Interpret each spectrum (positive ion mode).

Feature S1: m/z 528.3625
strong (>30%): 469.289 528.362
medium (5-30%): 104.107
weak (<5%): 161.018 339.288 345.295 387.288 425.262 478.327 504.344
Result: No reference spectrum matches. Formula: undetermined. Losses from the precursor: C3H9N to 469.289. Small ions: 104.107 C5H14NO+. Commonly read as 104.107 (choline), though other structures fit. It comes off at 1.8 min.

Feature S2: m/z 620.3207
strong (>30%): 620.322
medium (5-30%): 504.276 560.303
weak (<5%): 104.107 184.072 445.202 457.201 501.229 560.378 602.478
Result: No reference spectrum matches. Formula: undetermined. Losses from the precursor: C2H4O2 to 560.303. Small ions: 104.107 C5H14NO+. Commonly read as 104.107 (choline), though other structures fit. It comes off at 1.8 min.

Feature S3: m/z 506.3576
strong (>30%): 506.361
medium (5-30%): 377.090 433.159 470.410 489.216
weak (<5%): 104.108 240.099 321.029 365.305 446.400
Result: C26H53NO6P+; most likely C26H52NO6P as [M+H]+. No structure assigned. It comes off at 2.1 min.

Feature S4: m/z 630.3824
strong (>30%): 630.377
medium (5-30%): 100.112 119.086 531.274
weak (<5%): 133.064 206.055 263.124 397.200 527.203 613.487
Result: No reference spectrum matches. Formula: undetermined. Small ions: 119.086 C9H11+, 100.112 C6H14N+. It comes off at 2.1 min.

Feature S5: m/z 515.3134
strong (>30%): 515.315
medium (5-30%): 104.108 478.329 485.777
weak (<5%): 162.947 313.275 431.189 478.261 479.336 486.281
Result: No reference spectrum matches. Formula: undetermined. Losses from the precursor: HCl to 479.336. Small ions: 104.108 C5H14NO+. Commonly read as 104.108 (choline), though other structures fit. It comes off at 1.7 min.

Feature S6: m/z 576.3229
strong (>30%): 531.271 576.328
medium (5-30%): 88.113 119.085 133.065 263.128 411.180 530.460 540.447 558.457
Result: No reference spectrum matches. Formula: undetermined. Small ions: 119.085 C9H11+. It comes off at 2.1 min.

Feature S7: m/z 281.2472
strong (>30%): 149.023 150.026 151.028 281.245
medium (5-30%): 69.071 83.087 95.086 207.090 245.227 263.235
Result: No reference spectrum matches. Formula: undetermined. Losses from the precursor: H2O to 263.235, 2 H2O to 245.227. Small ions: 95.086 C7H11+, 83.087 C6H11+, 69.071 C5H9+. It comes off at 2.2 min.

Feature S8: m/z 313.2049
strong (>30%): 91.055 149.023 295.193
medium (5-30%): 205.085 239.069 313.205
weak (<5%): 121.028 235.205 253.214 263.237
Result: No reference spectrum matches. Formula: undetermined. Losses from the precursor: H2O to 295.193. Small ions: 91.055 C7H7+. Commonly read as 91.055 (benzyl or tropylium), though other structures fit. It comes off at 2.2 min.

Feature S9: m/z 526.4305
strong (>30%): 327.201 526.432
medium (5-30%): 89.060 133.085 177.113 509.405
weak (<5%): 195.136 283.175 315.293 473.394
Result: C27H60NO8+; most likely C27H56O8 as [M+NH4]+. No structure assigned. Likely class: Organooxygen compounds. It comes off at 2.1 min.
Peak assignments: 526.432: C27H60NO8+ (precursor); 509.405: C27H57O8+ loss of NH3; 327.201: C14H31O8+; 283.175: C12H27O7+

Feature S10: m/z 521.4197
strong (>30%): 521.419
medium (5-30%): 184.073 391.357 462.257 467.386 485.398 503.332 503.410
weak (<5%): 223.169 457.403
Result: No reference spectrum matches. Formula: undetermined. Losses from the precursor: H2O to 503.410, 2 H2O to 485.398, 3 H2O to 467.386, CH2O2 + H2O to 457.403. It comes off at 1.6 min.

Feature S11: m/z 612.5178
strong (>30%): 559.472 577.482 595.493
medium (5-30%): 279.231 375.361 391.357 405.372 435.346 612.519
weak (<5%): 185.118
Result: C36H70NO6+; most likely C36H66O6 as [M+NH4]+. No structure assigned. It comes off at 2.1 min.
Peak assignments: 612.519: C36H70NO6+ (precursor); 595.493: C36H67O6+ loss of NH3; 577.482: C36H65O5+ loss of H2O + NH3; 559.472: C36H63O4+ loss of 2 H2O + NH3; 405.372: C27H49O2+; 391.357: C26H47O2+; 375.361: C26H47O+; 279.231: C18H31O2+; 185.118: C10H17O3+

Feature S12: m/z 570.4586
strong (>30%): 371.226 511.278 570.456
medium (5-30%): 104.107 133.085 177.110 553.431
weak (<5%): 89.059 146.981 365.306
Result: C29H64NO9+; most likely C29H60O9 as [M+NH4]+. No structure assigned. This scan alone may not settle the call. It comes off at 1.9 min.
Possible structures for C29H60O9 [M+NH4]+ (probability): CCCCCCCCCCCC(C)OCCOCCOCCOCCOCCOCCOCCOCCO 0.13; CCCCCCCCCCCCCOCCOCCOCCOCCOCCOCCOCCOCCO 0.10; CC(C)CCCCCCCCCCOCCOCCOCCOCCOCCOCCOCCOCCO 0.03; something else 0.74
Peak assignments: 570.456: C29H64NO9+ (precursor); 553.431: C29H61O9+ loss of NH3; 371.226: C16H35O9+; 133.085: C6H13O3+; 89.059: C4H9O2+

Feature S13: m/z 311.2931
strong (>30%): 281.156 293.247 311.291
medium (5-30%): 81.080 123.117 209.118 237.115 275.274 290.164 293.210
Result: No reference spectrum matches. Formula: undetermined. Small ions: 123.117 C9H15+. It comes off at 1.8 min.

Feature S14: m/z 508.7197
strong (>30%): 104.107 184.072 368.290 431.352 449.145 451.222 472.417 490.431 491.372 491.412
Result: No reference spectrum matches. Formula: undetermined. Small ions: 104.107 C5H14NO+. Commonly read as 104.107 (choline), though other structures fit. It comes off at 2.0 min.

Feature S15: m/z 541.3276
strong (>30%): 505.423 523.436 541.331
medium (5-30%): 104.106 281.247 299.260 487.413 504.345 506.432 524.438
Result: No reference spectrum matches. Formula: undetermined. Small ions: 104.106 C5H14NO+. Commonly read as 104.106 (choline), though other structures fit. It comes off at 1.8 min.

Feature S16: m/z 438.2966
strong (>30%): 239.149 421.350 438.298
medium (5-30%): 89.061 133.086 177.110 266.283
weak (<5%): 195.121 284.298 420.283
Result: The ion is C21H45NO6P+. This scan alone may not settle the call. It comes off at 2.1 min.

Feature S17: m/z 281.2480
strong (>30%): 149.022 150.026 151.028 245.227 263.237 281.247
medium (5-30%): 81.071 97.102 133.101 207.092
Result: Tentative composition C18H33O2+. This ion alone may not settle the call. Some main peaks are unassigned, so the spectrum may be mixed. It comes off at 1.9 min.

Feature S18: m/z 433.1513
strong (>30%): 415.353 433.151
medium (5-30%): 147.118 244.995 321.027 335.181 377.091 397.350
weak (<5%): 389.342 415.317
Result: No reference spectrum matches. Formula: undetermined. Losses from the precursor: C4H8 to 377.091. Small ions: 147.118 C11H15+. It comes off at 2.2 min.

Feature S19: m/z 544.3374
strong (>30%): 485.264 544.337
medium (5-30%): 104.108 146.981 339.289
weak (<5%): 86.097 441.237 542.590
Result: Likely the lipid LPC 20:4 (C28H50NO7P, [M+H]+). It comes off at 1.8 min.
Peak assignments: 544.337: C28H51NO7P+ (precursor); 485.264: C25H42O7P+ loss of C3H9N; 339.289: C21H39O3+; 104.108: C5H14NO+

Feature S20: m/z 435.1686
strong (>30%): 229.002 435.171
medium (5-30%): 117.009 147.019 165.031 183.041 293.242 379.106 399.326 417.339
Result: C19H33O7P2+; most likely C19H32O7P2 as [M+H]+. No structure assigned. It comes off at 1.9 min.
Possible structures for C19H32O7P2 [M+H]+ (probability): CC(C)(C)c1ccc(OP2OCC(CO)(COP(O)O)CO2)c(C(C)(C)C)c1 (in silico) 0.17; something else 0.83
Peak assignments: 435.171: C19H33O7P2+ (precursor); 379.106: C15H25O7P2+ loss of C4H8; 229.002: C5H11O6P2+; 165.031: C5H10O4P+; 147.019: C5H8O3P+

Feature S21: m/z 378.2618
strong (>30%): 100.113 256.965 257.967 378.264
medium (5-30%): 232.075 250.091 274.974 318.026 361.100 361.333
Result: C22H36NO4+; most likely C22H35NO4 as [M+H]+. No structure assigned. Likely class: Benzene and substituted derivatives. It comes off at 2.1 min.
Peak assignments: 378.264: C22H36NO4+ (precursor); 100.113: C6H14N+

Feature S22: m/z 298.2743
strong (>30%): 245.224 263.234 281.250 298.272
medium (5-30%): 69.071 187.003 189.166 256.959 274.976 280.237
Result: Tentative composition C18H36NO2+. This scan alone may not settle the call. It comes off at 1.9 min.

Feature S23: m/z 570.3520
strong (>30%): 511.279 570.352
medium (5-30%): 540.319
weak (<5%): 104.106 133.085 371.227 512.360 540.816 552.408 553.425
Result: C28H54NNaO7P+; most likely C28H54NO7P as [M+Na]+. No structure assigned. Likely class: Glycerophospholipids. It comes off at 2.1 min.
Peak assignments: 570.352: C28H54NNaO7P+ (precursor); 511.279: C25H45NaO7P+ loss of C3H9N; 104.106: C5H14NO+

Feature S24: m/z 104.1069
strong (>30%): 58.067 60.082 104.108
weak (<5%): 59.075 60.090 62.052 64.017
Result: The ion is C5H14NO+. This scan alone may not settle the call. It comes off at 2.1 min.

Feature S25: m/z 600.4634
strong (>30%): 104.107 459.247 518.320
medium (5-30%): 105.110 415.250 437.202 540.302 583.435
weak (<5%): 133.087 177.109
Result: Tentative composition C30H66NO10+. This scan alone may not settle the call. It comes off at 1.6 min.

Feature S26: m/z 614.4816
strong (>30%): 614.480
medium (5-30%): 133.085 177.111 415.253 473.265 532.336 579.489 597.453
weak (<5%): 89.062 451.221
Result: C31H68NO10+; most likely C31H64O10 as [M+NH4]+. No structure assigned. It comes off at 1.9 min.
Possible structures for C31H64O10 [M+NH4]+ (probability): CCCCCCCCCCCCCOCCOCCOCCOCCOCCOCCOCCOCCOCCO 0.17; CC(C)CCCCCCCCCCOCCOCCOCCOCCOCCOCCOCCOCCOCCO 0.07; CCCCCCCCCCCC(C)OCCOCCOCCOCCOCCOCCOCCOCCOCCO (in silico) 0.06; something else 0.70
Peak assignments: 614.480: C31H68NO10+ (precursor); 597.453: C31H65O10+ loss of NH3; 415.253: C18H39O10+; 177.111: C8H17O4+; 133.085: C6H13O3+

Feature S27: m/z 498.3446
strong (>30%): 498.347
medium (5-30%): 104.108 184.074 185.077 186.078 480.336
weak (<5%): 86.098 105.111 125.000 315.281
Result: Tentative composition C24H51NO7P+. What was isolated is the M+2 isotope of that ion. It comes off at 1.6 min.

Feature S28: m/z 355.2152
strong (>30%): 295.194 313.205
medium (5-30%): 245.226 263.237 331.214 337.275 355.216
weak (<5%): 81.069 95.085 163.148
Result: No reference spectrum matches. Formula: undetermined. Losses from the precursor: C2H2O to 313.205, C2H4O2 to 295.194. It comes off at 2.3 min.

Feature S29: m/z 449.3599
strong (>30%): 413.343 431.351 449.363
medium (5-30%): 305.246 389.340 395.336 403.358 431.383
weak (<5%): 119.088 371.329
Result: The ion is C28H49O4+. This scan alone may not settle the call. It comes off at 2.0 min.
Possible structures for C28H48O4 [M+H]+ (probability): Typhasterol, CC(C)C(C)C(O)C(O)C(C)C1CCC2C3CC(=O)C4CC(O)CCC4(C)C3CCC12C 0.11; C=C(CCC(C)C1CCC2C3CC(O)C4(O)CC(O)CCC4(CO)C3CCC12C)C(C)C 0.07; CC(C)CCCC(C)C1CCC2C(CC(=O)O)C(C3(C)CCC(O)CC3=O)CCC2(C)C1 0.06; something else 0.76
Peak assignments: 449.363: C28H49O4+ (precursor); 431.351: C28H47O3+ loss of H2O; 413.343: C28H45O2+ loss of 2 H2O; 403.358: C27H47O2+ loss of CH2O2; 389.340: C26H45O2+ loss of C2H4O2; 371.329: C26H43O+ loss of C2H6O3; 305.246: C20H33O2+

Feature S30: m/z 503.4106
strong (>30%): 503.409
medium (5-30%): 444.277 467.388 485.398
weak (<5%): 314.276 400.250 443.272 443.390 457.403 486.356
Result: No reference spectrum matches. Formula: undetermined. Losses from the precursor: H2O to 485.398, 2 H2O to 467.388, CH2O2 to 457.403, C2H4O2 to 443.390. It comes off at 1.6 min.

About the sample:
Organism: Homo sapiens
Preparation in this study: Serum lipid extraction.
Material: serum
Method: LC-QTOF positive mode
Clinical group: benign multiple sclerosis
Study: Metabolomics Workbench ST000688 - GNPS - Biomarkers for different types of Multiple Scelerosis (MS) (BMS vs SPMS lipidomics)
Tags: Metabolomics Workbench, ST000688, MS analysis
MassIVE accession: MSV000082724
